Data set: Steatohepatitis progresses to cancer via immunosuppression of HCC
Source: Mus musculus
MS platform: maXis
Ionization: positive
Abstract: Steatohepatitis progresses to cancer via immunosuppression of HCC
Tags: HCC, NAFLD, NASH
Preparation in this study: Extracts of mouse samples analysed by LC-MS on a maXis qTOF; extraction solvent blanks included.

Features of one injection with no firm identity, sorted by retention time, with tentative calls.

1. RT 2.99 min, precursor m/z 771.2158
# intense
207.0648 [C11H11O4+],771.2119 [C37H39O18+ (precursor)]
# moderate
175.0404 [C10H7O3+],753.2029 [C37H37O17+ (H2O lost)],681.1832 [C34H33O15+ (C3H6O3 lost)],754.2072,337.0692 [C19H13O6+],755.2151,307.0559,427.1001 [C22H19O9+],768.2825,295.0639 [C10H15O10+],283.0654 [C9H15O10+],385.1135 [C17H21O10+],768.3627,651.1684 [C33H31O14+],682.1732,639.1589 [C28H31O17+]
Best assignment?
Best ion formula, uncertain: C37H39O18+. The call may need more than this one scan. Estimated probability 0.63.

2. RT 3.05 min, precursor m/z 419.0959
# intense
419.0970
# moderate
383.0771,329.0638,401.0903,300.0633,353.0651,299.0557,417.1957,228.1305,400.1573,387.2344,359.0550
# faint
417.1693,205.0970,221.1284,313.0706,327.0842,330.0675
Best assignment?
Ion formula C20H19O10+; adduct and structure open.

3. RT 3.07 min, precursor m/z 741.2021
# intense
177.0551 [C10H9O3+],741.2049 [C36H37O17+ (precursor)]
# moderate
145.0286 [C9H5O2+],723.2045,651.1711 [C33H31O14+ (C3H6O3 lost)],675.1649 [C35H31O14+ (CH6O3 lost)],445.0954,621.1537 [C32H29O13+],295.0527,283.0610 [C16H11O5+],365.1890 [C27H25O+],724.1862,339.1107 [C16H19O8+],409.0941,483.0717 [C20H19O14+],244.0696,337.0735,493.0689
Identity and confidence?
Best ion formula, uncertain: C36H37O17+. Estimated probability 0.57.
Structure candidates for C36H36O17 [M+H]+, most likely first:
- COc1cc(C=CC(=O)OC2C(OC3COC(c4c(O)cc5oc(-c6ccc(O)cc6)cc(=O)c5c4O)C(O)C3O)OC(CO)C(O)C2O)ccc1O 0.19
- none of these 0.81

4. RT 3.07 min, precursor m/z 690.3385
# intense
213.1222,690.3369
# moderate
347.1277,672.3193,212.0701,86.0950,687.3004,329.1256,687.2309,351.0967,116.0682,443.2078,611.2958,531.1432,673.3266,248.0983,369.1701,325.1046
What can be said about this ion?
By mass alone: 86.0950 C5H12N+. Commonly read as 86.0950 (leucine or isoleucine immonium), though other structures fit.

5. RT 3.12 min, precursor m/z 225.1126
# intense
165.0905 [C10H13O2+ (C2H4O2 lost)],161.0957 [C11H13O+ (CH2O2 + H2O lost)],207.1013 [C12H15O3+ (H2O lost)],137.0938,225.1096 [C12H17O4+ (precursor)]
# moderate
208.1080,134.9388,99.0462,129.0699 [C10H9+ (C2H8O4 lost)],188.0768,79.0567,195.1349,183.0869,189.0966,197.1297,150.0448,223.0925,190.0584
Identity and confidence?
Likely formula C12H16O4 ([M+H]+, ion C12H17O4+). Estimated probability 0.72.

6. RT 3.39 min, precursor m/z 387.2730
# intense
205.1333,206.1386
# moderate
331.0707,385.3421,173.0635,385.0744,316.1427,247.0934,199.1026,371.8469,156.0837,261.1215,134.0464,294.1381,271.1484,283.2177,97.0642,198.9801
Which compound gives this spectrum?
Ion formula C20H36N4NaO2+; adduct and structure open. A better scan would help confirm this. Much of the strong signal is not assigned to this ion.

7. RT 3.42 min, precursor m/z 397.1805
# intense
234.1496,395.2928,235.1540
# moderate
395.2369,395.1957,377.2797,301.1440,377.1922,280.0880,129.0701 [C10H9+],166.0891 [C6H16NO2S+],204.1048 [C9H18NO2S+],303.0506,323.6554,192.1033,255.1095,359.9380,313.1866
What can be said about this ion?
Best ion formula, uncertain: C19H29N2O5S+. A better scan would help confirm this. Estimated probability 0.79.

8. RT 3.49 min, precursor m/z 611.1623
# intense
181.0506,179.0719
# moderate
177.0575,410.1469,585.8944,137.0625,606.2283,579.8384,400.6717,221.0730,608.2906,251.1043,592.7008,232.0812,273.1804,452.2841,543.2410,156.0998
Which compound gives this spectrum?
Best ion formula, uncertain: C27H31O16+. A better scan would help confirm this. Much of the strong signal is not assigned to this ion.

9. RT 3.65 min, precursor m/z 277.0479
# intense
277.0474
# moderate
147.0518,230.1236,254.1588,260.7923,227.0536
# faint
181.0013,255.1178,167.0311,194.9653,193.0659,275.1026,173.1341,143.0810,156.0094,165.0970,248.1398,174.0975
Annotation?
Ion formula C15H10NaO4+; adduct and structure open. This ion alone may not settle the call.

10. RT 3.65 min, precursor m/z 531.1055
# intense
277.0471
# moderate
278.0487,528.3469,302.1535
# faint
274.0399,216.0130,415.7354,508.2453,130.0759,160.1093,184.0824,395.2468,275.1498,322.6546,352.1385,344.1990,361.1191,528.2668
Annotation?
Best ion formula, uncertain: C30H20NaO8+. This ion alone may not settle the call. Estimated probability 0.85.

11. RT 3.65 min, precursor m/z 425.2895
# intense
371.2607 [C24H35O3+ (3 H2O lost)],353.2463 [C24H33O2+ (H8O4 lost)]
# moderate
423.1906,335.2440 [C17H35O6+ (C7H6 lost)],211.1484 [C16H19+],389.2689 [C24H37O4+ (2 H2O lost)],418.6819,229.1525,297.1263,243.1985,354.2528,129.0684 [C10H9+],159.1164 [C12H15+],270.1930,148.1005,157.1020 [C12H13+],343.2888,405.2589
Annotation?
Best ion formula, uncertain: C24H41O6+. Class: Steroids and steroid derivatives. Estimated probability 0.60.

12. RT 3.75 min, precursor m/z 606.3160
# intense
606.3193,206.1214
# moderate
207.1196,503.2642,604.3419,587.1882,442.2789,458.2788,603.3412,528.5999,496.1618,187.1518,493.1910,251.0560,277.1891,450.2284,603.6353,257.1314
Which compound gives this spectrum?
No confident match or formula.

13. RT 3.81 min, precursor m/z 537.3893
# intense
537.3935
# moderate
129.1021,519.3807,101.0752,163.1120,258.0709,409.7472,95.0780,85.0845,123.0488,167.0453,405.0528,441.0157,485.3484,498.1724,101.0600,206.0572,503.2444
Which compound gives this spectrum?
Ion formula C30H53N2O6+; adduct and structure open. A better scan would help confirm this.

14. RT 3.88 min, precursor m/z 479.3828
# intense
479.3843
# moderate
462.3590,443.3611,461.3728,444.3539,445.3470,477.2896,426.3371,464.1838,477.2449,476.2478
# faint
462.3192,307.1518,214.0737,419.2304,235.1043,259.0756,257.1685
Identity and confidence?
Best ion formula, uncertain: C28H51N2O4+.

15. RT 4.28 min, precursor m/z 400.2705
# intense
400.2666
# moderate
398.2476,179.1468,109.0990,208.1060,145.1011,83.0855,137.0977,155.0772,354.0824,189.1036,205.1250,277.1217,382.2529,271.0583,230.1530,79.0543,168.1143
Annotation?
Best ion formula, uncertain: C21H38NO6+. A better scan would help confirm this.

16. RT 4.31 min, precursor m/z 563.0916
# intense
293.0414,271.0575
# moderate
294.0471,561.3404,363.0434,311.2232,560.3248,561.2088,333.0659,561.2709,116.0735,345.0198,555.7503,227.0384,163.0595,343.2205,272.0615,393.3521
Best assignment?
Ion formula C30H20NaO10+; adduct and structure open. A better scan would help confirm this.

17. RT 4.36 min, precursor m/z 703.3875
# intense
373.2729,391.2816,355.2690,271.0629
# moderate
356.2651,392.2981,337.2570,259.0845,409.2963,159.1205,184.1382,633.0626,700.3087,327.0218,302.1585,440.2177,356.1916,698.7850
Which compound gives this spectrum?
Best ion formula, uncertain: C35H59O14+. A better scan would help confirm this.

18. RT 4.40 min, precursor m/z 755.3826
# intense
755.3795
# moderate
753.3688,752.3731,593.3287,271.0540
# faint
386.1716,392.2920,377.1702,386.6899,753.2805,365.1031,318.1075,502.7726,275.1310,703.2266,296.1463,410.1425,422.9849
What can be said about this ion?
Best ion formula, uncertain: C36H60NaO15+. This ion alone may not settle the call.

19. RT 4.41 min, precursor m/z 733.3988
# intense
391.2845 [C24H39O4+],355.2626 [C24H35O2+],373.2744 [C24H37O3+],389.2679 [C24H37O4+],571.3510 [C30H51O10+],163.0601 [C6H11O5+],392.2893,353.2466 [C24H33O2+]
# moderate
407.2801 [C24H39O5+],374.2774,325.1145 [C12H21O10+],356.2711,572.3507,354.2514,390.2749,371.2583 [C24H35O3+],733.4003 [C36H61O15+ (precursor)],408.2841
Best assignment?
Best ion formula, uncertain: C36H61O15+. A better scan would help confirm this. Estimated probability 0.84.
Structure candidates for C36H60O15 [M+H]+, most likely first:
- CC(CCC(=O)O)C1CCC2C3C(OC4OC(CO)C(O)C(O)C4O)CC4CC(O)CCC4(C)C3CC(OC3OC(CO)C(O)C(O)C3O)C12C 0.10
- none of these 0.90

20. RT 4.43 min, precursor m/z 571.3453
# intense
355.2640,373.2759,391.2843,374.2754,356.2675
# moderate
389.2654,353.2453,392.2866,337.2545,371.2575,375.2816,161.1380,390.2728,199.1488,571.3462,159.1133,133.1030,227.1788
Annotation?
Likely formula C30H50O10 ([M+H]+, ion C30H51O10+).

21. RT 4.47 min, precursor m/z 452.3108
# intense
452.3132 [C24H42N3O5+ (precursor)]
# moderate
406.3061 [C23H40N3O3+ (CH2O2 lost)],156.0773 [C6H10N3O2+],110.0728,144.1029 [C7H14NO2+],433.3248,397.3167,171.1165 [C13H15+],353.2486,450.2392,450.2724,296.1519 [C15H22NO5+],434.3331
# faint
175.1483 [C13H19+],173.0975 [C12H13O+],431.7429,379.2939 [C22H39N2O3+ (C2H3NO2 lost)],432.2373
What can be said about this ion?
Likely formula C24H41N3O5 ([M+H]+, ion C24H42N3O5+). A better scan would help confirm this. Estimated probability 0.71.

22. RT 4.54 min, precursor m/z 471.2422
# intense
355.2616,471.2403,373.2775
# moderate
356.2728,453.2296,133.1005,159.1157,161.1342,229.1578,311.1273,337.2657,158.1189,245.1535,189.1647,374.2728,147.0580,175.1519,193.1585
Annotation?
Ion formula C24H39O7S+; adduct and structure open. A better scan would help confirm this. Much of the strong signal is not assigned to this ion.

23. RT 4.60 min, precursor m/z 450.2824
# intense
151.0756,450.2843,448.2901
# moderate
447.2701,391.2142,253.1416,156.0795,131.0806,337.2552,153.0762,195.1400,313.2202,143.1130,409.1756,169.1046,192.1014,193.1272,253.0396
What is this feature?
Best ion formula, uncertain: C25H40NO6+. A better scan would help confirm this.

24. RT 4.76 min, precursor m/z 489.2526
# intense
355.2628 [C21H39O2S+],373.2697,313.2163,374.2734
# moderate
371.2596 [C21H39O3S+],229.1665,356.2755,205.1249 [C10H21O2S+],227.1840 [C14H27S+],135.1158 [C10H15+],296.2098,391.2884,154.9606,213.1643 [C16H21+],353.2588,320.0887,487.3049,121.1020 [C9H13+]
Best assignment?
Likely formula C24H40O8S ([M+H]+, ion C24H41O8S+). Class: Steroids and steroid derivatives. A better scan would help confirm this. Estimated probability 0.74.
Structure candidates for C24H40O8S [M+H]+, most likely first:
- CC(CCC(=O)O)C1CCC2C3C(O)C(O)C4CC(OS(=O)(=O)O)CCC4(C)C3CCC12C 0.13
- CC(CCC(=O)O)C1CCC2C3C(OS(=O)(=O)O)C(O)C4CC(O)CCC4(C)C3CCC12C 0.03
- none of these 0.84

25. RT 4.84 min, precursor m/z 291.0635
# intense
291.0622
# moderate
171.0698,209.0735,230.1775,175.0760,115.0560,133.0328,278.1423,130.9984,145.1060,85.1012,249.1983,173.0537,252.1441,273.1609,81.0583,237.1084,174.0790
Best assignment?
Best ion formula, uncertain: C16H12NaO4+. This ion alone may not settle the call. Much of the strong signal is not assigned to this ion.
